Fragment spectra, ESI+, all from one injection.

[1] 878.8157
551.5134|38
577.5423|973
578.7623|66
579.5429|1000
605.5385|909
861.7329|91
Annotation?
Composition C55H108NO6+; not identified further. Class: Glycerolipids. A better scan would help confirm this. Retention time: 28.7 min.

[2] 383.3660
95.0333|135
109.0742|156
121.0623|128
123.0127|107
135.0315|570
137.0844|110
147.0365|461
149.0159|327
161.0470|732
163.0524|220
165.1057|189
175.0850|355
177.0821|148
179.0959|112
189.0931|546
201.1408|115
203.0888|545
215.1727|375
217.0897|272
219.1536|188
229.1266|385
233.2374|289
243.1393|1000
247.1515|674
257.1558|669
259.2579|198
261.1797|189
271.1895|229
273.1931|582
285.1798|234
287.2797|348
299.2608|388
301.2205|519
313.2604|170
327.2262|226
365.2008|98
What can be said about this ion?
Composition C28H47+; not identified further. A better scan would help confirm this. Much of the strong signal is not assigned to this ion. Retention time: 28.7 min.

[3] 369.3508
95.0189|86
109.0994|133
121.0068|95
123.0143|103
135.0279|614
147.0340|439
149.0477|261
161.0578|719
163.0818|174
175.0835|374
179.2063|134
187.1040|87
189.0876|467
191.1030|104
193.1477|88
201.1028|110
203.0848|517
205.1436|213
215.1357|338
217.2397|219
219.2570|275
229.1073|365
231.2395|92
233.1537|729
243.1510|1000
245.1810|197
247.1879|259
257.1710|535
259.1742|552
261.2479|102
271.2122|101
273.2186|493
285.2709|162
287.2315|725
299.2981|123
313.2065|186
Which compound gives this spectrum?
Ion formula probably C27H45+. A better scan would help confirm this. Much of the strong signal is not assigned to this ion. Retention time: 28.7 min.

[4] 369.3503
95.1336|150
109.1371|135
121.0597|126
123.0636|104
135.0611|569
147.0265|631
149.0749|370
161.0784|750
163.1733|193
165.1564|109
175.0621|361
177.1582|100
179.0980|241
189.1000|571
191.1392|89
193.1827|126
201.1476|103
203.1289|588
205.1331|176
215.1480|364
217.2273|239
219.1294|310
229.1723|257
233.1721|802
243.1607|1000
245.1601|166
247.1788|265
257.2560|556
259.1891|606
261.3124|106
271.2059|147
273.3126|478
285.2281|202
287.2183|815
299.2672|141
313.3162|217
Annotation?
Composition C27H45+; not identified further. A better scan would help confirm this. Much of the strong signal is not assigned to this ion. Retention time: 28.6 min.

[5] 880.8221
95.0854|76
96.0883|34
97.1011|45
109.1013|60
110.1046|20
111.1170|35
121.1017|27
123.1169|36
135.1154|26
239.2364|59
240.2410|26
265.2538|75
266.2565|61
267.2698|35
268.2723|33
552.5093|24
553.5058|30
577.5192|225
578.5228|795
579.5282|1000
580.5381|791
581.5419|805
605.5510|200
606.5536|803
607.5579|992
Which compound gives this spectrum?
Composition C55H108NO6+; not identified further. What was isolated is the M+2 isotope of that ion. Retention time: 28.6 min.

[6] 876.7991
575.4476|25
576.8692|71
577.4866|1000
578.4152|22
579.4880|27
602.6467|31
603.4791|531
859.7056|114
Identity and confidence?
Composition C55H106NO6+; not identified further. A better scan would help confirm this. Retention time: 28.5 min.

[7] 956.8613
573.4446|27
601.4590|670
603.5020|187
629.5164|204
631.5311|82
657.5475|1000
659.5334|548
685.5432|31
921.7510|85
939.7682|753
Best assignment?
Ion formula probably C61H114NO6+. Retention time: 28.6 min.

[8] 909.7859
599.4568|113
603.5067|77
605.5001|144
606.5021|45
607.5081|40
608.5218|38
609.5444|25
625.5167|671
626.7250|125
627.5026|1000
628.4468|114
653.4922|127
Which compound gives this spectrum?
Composition C57H106NaO6+; not identified further. A better scan would help confirm this. Retention time: 28.6 min.

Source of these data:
Organism or sample type: Homo sapiens
MS platform: LTQ Velos ETD
Study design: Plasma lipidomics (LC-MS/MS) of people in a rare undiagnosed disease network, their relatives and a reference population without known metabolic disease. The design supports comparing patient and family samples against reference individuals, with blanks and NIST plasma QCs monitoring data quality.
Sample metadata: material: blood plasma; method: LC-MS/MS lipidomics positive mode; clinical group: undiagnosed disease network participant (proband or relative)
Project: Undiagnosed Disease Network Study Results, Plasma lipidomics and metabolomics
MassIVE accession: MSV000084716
